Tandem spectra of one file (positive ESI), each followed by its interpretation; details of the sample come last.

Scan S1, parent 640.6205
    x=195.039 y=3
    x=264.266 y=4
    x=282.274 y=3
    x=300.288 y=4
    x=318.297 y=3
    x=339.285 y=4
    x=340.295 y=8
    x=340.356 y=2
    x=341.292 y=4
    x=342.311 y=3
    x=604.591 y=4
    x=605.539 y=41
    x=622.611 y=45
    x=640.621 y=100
Tentatively the lipid Cer 40:0;O3 (C40H81NO4, [M+H]+). It comes off at 498 s.
Annotated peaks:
  300.288 C18H38NO2+
  340.356 C22H46NO+
  622.611 C40H80NO3+ (H2O lost)
  640.621 precursor

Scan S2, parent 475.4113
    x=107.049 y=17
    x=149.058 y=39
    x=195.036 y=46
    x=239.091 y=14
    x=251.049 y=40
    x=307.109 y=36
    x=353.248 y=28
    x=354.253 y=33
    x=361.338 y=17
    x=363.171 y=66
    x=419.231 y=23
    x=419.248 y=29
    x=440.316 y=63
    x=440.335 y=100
The ion is C31H55O3+. A better scan would help confirm this. Some main peaks are unassigned, so the spectrum may be mixed. It comes off at 497 s.

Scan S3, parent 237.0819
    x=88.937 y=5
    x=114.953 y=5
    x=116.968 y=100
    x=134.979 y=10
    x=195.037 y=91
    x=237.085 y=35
Likely calcium adduct ion: CaC8H21O3S+. It comes off at 497 s.

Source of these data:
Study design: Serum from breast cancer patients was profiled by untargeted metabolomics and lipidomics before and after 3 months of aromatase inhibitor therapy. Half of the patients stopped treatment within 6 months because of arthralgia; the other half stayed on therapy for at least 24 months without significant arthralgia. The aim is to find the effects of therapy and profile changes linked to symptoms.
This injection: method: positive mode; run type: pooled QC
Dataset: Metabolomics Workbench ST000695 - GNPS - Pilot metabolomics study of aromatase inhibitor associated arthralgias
